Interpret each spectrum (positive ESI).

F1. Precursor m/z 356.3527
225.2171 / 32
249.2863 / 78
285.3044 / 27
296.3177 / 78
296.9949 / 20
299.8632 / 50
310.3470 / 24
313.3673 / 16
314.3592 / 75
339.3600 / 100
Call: Precursor loses CH2O2 to 310.3470. Tentative composition C22H46NO2+. Some main peaks are unassigned, so the spectrum may be mixed. RT 24.8 min.

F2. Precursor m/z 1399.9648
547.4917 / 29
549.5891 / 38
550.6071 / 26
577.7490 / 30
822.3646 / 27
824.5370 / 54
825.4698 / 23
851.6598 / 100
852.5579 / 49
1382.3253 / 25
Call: Tentative composition C77H141O17P2+. Another ion of the same compound would help confirm this. Some main peaks are unassigned, so the spectrum may be mixed. RT 24.8 min.

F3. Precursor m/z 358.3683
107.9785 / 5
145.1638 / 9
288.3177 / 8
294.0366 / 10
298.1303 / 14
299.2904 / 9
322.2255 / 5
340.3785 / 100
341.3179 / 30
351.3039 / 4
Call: Tentative composition C22H48NO2+. RT 24.8 min.

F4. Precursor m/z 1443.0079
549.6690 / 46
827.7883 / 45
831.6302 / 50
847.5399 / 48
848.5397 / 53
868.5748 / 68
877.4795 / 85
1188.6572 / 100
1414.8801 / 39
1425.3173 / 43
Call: Tentative composition C79H146NO17P2+. Some main peaks are unassigned, so the spectrum may be mixed. RT 24.9 min.

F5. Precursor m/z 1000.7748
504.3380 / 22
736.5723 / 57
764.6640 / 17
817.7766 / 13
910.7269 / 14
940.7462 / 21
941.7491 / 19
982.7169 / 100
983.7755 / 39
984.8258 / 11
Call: Tentative composition C60H107NO8P+. A better scan would help confirm this. RT 24.9 min.

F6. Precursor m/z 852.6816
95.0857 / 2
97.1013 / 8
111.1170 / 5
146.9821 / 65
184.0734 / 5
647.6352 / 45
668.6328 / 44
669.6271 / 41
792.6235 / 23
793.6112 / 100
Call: Fragments: 793.6112 C45H87NaO7P+, 647.6352 C43H83O3+, 146.9821 C2H5NaO4P+. Likely formula C48H96NO7P ([M+Na]+, ion C48H96NNaO7P+). RT 24.9 min.

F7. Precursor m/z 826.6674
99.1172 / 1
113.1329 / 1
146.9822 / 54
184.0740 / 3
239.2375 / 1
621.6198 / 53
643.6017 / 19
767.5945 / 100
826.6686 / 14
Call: Precursor loses C3H9N to 767.5945. Likely formula C46H94NO7P ([M+Na]+, ion C46H94NNaO7P+). RT 24.9 min.

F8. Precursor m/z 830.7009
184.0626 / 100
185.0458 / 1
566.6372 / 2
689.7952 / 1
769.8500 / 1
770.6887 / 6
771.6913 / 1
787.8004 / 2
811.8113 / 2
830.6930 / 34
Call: The ion is C48H97NO7P+. A better scan would help confirm this. Some main peaks are unassigned, so the spectrum may be mixed. RT 25.0 min.

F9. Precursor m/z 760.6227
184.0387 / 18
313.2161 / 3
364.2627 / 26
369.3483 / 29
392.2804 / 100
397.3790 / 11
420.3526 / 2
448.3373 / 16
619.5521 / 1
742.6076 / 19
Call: Tentative composition C43H87NO7P+. A better scan would help confirm this. RT 25.0 min.

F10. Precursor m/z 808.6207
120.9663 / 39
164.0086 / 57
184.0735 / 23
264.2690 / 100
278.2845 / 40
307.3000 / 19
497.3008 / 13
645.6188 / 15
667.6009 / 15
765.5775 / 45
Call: Precursor loses C2H8NO4P to 667.6009. Tentative composition C47H87NO7P+. A better scan would help confirm this. RT 25.0 min.

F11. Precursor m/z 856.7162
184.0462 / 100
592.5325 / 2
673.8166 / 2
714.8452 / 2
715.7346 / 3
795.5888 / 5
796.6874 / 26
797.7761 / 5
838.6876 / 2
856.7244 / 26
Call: Tentative composition C50H99NO7P+. A better scan would help confirm this. RT 25.0 min.

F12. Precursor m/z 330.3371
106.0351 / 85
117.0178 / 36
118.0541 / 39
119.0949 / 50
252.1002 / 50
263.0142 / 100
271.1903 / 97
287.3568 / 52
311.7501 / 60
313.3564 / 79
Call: Tentative composition C20H44NO2+. Some main peaks are unassigned, so the spectrum may be mixed. RT 25.0 min.

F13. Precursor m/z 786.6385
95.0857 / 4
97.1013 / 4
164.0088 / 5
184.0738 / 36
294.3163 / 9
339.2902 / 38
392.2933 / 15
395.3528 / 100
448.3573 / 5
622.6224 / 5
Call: Tentatively the lipid PE O-40:2 (C45H88NO7P, [M+H]+). RT 25.0 min.

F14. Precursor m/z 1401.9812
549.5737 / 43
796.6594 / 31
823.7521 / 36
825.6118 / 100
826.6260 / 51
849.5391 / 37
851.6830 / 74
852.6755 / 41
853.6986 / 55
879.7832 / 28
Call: Tentative composition C77H143O17P2+. Another ion of the same compound would help confirm this. Some main peaks are unassigned, so the spectrum may be mixed. RT 25.1 min.

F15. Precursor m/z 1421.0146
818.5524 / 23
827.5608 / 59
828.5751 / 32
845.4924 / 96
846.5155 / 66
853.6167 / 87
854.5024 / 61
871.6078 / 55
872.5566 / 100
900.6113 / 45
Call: Tentative composition C77H146NO17P2+. The selected precursor is its M+2 isotope peak. RT 25.1 min.

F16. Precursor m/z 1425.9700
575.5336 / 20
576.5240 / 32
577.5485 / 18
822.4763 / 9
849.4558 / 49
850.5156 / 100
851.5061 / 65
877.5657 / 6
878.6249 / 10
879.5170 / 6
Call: Tentative composition C77H142NaO17P2+. The selected precursor is its M+2 isotope peak. RT 25.2 min.

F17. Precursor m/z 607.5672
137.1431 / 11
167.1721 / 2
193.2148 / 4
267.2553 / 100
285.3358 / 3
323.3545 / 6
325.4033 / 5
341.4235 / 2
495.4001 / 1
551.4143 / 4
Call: The ion is C39H75O4+. A better scan would help confirm this. Some main peaks are unassigned, so the spectrum may be mixed. RT 25.2 min.

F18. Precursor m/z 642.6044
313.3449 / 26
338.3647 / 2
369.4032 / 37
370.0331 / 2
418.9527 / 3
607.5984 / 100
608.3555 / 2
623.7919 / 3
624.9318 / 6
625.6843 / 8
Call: Tentative composition C39H80NO5+. Some main peaks are unassigned, so the spectrum may be mixed. RT 25.2 min.

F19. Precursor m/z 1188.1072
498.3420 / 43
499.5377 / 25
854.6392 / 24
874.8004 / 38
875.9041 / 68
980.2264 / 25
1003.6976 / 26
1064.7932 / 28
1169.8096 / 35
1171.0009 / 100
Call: Tentative composition C74H148NaO8+. Another ion of the same compound would help confirm this. RT 25.3 min.

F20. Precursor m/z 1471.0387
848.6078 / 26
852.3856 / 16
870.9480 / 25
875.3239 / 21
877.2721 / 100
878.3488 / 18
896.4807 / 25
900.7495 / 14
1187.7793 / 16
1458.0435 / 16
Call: Tentative composition C81H150NO17P2+. Some main peaks are unassigned, so the spectrum may be mixed. RT 25.3 min.

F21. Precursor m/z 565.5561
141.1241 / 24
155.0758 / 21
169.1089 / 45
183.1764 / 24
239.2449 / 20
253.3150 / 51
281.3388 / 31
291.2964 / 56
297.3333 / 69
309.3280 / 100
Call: By mass alone: 169.1089 C7H13N4O+. RT 25.4 min.

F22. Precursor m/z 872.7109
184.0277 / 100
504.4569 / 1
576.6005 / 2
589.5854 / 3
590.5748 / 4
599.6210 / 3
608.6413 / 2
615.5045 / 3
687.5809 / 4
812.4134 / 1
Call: The ion is C50H99NO8P+. A better scan would help confirm this. RT 25.4 min.

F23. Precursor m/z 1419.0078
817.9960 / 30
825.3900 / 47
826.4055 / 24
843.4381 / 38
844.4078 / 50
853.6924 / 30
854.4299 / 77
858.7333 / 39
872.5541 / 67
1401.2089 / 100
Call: Tentative composition C77H146NO17P2+. Some main peaks are unassigned, so the spectrum may be mixed. RT 25.4 min.

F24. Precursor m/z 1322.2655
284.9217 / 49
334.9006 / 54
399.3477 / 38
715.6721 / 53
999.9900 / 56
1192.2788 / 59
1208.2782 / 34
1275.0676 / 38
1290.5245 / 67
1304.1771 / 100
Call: The ion is C84H166N2NaO6+. Another ion of the same compound would help confirm this. RT 25.5 min.

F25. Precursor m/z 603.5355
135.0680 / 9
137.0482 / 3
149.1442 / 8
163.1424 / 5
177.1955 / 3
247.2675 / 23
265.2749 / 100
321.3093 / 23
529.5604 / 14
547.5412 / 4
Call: Tentative composition C39H71O4+. Some main peaks are unassigned, so the spectrum may be mixed. RT 25.6 min.

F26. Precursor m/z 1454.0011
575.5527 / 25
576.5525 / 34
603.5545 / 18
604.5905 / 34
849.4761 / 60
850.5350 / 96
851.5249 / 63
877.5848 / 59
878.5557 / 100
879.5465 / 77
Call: Tentative composition C79H146NaO17P2+. The selected precursor is its M+2 isotope peak. RT 25.6 min.

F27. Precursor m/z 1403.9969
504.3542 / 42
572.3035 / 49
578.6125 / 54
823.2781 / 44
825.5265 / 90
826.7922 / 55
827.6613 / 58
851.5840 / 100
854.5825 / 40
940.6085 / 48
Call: Tentative composition C77H145O17P2+. Another ion of the same compound would help confirm this. Some main peaks are unassigned, so the spectrum may be mixed. RT 25.6 min.

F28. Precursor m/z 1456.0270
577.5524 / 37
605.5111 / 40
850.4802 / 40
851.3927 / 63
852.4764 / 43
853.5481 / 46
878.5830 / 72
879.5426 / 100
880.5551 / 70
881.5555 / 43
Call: Tentative composition C81H149O17P2+. Another ion of the same compound would help confirm this. Some main peaks are unassigned, so the spectrum may be mixed. RT 25.7 min.

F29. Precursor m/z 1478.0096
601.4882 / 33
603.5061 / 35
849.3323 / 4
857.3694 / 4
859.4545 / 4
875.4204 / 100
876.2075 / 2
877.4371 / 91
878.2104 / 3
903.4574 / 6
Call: Tentative composition C81H148NaO17P2+. A better scan would help confirm this. Some main peaks are unassigned, so the spectrum may be mixed. RT 25.7 min.

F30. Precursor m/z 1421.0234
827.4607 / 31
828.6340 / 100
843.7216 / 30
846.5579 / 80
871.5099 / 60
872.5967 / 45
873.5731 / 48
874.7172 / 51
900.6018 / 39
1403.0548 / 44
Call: Tentative composition C77H148NO17P2+. A better scan would help confirm this. Some main peaks are unassigned, so the spectrum may be mixed. RT 25.7 min.

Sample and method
Source: Homo sapiens
Mass spectrometer: LTQ Orbitrap Velos
Study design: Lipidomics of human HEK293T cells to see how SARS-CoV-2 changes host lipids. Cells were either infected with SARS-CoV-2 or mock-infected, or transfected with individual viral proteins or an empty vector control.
Sample metadata: treatment: viral protein N plasmid; material: cells; time: 48 h; strain: HEK293T
Study: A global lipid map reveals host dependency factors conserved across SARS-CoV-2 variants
